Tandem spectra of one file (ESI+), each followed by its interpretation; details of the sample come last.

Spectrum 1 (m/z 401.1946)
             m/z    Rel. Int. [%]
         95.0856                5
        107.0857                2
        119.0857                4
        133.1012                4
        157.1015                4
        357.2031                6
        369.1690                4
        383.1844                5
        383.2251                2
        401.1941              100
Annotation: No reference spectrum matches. No formula scored well. Low-mass fragments fit 133.1012 C10H13+, 119.0857 C9H11+, 107.0857 C8H11+, 95.0856 C7H11+. Retention time: 9.3 min.

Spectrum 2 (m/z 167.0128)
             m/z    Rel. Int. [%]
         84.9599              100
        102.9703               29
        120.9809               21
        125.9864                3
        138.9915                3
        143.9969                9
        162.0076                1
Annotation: Likely inorganic or metal-containing ion. Confidence 0.80. Retention time: 8.8 min.

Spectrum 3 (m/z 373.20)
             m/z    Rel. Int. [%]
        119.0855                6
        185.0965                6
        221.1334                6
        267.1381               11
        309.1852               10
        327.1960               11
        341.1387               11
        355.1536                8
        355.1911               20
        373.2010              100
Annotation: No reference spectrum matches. No formula scored well. Low-mass fragments fit 119.0855 C9H11+. Retention time: 8.8 min.

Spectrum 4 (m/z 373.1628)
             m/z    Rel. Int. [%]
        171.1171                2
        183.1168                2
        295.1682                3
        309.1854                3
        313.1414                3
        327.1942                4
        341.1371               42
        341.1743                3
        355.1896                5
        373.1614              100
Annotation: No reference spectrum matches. No formula scored well. Retention time: 9.4 min.

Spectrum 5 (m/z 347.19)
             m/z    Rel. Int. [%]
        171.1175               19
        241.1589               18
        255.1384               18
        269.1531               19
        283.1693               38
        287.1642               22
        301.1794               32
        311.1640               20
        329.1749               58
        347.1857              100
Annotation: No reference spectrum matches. No formula scored well. Low-mass fragments fit 171.1175 C13H15+. Retention time: 7.9 min.

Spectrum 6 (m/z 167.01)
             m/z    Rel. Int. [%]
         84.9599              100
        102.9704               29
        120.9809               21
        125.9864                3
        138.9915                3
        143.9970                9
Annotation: Reads as calcium adduct ion (CaC3H8N2O2Na+). Confidence 0.86. Retention time: 8.0 min.

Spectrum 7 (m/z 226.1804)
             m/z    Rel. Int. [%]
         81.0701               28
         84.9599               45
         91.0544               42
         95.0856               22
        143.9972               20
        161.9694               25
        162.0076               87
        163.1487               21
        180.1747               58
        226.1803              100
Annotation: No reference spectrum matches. No formula scored well. Low-mass fragments fit 163.1487 C12H19+, 95.0856 C7H11+, 81.0701 C6H9+. Retention time: 9.1 min.

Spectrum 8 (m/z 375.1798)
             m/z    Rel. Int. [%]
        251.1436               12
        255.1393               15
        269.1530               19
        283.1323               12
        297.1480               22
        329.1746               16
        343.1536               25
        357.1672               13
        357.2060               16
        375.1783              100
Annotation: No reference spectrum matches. No formula scored well. Retention time: 9.2 min.

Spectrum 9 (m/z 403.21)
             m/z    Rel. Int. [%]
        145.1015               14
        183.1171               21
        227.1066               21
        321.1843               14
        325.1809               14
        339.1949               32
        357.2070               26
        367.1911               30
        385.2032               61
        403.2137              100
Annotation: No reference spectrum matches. No formula scored well. Retention time: 8.8 min.

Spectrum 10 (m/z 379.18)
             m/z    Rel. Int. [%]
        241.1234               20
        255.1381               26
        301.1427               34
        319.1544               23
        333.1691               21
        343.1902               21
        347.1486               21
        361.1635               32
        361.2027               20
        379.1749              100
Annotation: Reads as calcium adduct ion (CaC16H34NO4Cl+). Confidence 0.55. Retention time: 8.1 min.

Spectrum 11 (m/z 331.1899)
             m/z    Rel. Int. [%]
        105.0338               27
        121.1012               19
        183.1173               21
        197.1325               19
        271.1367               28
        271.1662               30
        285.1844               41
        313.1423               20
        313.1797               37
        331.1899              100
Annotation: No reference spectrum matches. No formula scored well. Low-mass fragments fit 121.1012 C9H13+. Retention time: 9.5 min.

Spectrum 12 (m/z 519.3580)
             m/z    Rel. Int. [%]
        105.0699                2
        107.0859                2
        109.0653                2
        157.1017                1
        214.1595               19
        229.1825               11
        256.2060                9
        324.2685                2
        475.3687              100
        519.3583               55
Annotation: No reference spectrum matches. No formula scored well. Retention time: 8.7 min.

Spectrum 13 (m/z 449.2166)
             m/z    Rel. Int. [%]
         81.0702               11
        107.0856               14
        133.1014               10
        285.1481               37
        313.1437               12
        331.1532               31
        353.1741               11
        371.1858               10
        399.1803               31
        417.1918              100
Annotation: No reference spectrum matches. No formula scored well. Low-mass fragments fit 133.1014 C10H13+, 107.0856 C8H11+, 81.0702 C6H9+. Retention time: 9.4 min.

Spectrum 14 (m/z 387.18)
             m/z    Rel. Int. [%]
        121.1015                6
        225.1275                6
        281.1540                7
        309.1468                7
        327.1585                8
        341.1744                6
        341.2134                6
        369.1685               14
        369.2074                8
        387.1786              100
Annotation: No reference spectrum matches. No formula scored well. Low-mass fragments fit 121.1015 C9H13+. Retention time: 8.5 min.

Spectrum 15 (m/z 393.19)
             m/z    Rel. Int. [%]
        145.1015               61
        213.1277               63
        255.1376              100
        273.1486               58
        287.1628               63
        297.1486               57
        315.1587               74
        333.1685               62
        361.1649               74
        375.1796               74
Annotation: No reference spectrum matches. No formula scored well. Retention time: 8.7 min.

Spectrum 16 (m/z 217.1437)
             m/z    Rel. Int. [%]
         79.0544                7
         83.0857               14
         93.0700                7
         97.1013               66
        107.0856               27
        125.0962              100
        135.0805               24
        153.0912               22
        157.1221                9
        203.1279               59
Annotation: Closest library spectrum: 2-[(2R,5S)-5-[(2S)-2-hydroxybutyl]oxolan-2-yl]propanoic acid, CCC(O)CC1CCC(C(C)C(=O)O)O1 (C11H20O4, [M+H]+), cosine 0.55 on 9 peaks; too weak to name it. No formula scored well. Low-mass fragments fit 125.0962 C8H13O+, 97.1013 C7H13+, 83.0857 C6H11+. Retention time: 9.2 min.

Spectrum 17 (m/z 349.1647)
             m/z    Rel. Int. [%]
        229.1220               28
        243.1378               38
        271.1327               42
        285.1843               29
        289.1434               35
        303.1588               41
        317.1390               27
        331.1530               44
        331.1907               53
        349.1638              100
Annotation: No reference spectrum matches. No formula scored well. Retention time: 7.9 min.

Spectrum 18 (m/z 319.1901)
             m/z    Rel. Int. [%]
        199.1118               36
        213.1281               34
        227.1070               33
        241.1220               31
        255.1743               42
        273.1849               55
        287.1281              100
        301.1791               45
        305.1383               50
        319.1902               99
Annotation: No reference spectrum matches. No formula scored well. Retention time: 9.4 min.

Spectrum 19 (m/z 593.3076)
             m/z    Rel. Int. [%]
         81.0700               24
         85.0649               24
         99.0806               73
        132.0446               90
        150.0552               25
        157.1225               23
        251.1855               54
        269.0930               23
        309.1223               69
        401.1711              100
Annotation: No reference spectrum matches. No formula scored well. Low-mass fragments fit 157.1225 C9H17O2+, 99.0806 C6H11O+, 85.0649 C5H9O+, 81.0700 C6H9+. Retention time: 7.8 min.

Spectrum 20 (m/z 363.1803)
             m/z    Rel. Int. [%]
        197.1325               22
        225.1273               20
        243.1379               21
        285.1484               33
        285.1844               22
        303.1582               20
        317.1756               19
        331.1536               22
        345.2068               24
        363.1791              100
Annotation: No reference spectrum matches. No formula scored well. Retention time: 9.2 min.

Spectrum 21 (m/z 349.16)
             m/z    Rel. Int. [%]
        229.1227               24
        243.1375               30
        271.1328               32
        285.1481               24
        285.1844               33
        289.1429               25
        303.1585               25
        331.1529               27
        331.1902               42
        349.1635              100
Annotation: Reads as calcium adduct ion (CaC14H31NO4S+). Confidence 0.60. Retention time: 8.2 min.

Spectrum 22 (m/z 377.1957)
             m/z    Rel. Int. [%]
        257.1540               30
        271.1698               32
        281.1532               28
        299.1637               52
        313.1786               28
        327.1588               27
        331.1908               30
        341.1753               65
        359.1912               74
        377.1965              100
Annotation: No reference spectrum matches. No formula scored well. Retention time: 8.4 min.

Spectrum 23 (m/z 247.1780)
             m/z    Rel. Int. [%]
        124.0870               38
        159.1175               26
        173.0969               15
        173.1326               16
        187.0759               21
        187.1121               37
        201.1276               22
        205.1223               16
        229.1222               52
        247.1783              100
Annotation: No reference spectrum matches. No formula scored well. Retention time: 8.4 min.

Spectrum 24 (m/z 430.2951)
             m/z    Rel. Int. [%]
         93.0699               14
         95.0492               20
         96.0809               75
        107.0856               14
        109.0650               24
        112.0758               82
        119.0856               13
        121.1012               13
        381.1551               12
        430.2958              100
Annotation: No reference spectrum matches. No formula scored well. Low-mass fragments fit 121.1012 C9H13+, 119.0856 C9H11+, 112.0758 C6H10NO+, 109.0650 C7H9O+, 107.0856 C8H11+, 96.0809 C6H10N+, 95.0492 C6H7O+, 93.0699 C7H9+. Retention time: 8.2 min.

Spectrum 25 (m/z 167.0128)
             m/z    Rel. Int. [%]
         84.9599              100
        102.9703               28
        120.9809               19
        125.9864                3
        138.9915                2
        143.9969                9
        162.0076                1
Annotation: Likely inorganic or metal-containing ion. Confidence 0.80. Retention time: 8.1 min.

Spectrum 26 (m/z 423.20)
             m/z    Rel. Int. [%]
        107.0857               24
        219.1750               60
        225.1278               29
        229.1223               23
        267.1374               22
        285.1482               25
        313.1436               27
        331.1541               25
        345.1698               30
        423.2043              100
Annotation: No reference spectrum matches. No formula scored well. Low-mass fragments fit 107.0857 C8H11+. Retention time: 8.4 min.

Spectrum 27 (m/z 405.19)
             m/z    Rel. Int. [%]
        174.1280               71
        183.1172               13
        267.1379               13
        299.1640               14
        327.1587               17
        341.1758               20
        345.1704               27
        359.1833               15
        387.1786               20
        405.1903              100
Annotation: Likely metal adduct ion. Confidence 0.58. Retention time: 7.8 min.

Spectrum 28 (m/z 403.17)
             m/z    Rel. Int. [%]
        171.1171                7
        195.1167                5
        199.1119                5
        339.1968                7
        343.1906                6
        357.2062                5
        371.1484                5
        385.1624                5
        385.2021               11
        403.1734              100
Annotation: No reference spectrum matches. No formula scored well. Low-mass fragments fit 171.1171 C13H15+. Retention time: 8.1 min.

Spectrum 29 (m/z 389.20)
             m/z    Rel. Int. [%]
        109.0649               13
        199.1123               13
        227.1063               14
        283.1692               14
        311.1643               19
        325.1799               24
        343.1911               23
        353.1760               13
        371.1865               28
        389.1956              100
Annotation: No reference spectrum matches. No formula scored well. Low-mass fragments fit 109.0649 C7H9O+. Retention time: 8.2 min.

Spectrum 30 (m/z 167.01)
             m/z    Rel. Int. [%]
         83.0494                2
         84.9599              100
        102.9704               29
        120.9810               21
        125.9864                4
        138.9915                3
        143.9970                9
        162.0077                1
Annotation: Reads as calcium adduct ion (CaC3H8N2O2Na+). Confidence 0.86. Retention time: 9.1 min.

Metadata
Source given for the study: environmental samples
Mass spectrometer: Q Exactive
Sample: latitude and longitude as deposited: 34.85 N, 121.47 W; method: C18 reverse phase, positive ESI, Q Exactive; extract: PPL solid-phase extraction, methanol elution; material: seawater dissolved organic matter
Study: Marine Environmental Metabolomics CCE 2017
Tags: Metabolomics, Dissolved Organic Matter, DOM, Environmental Metabolomics
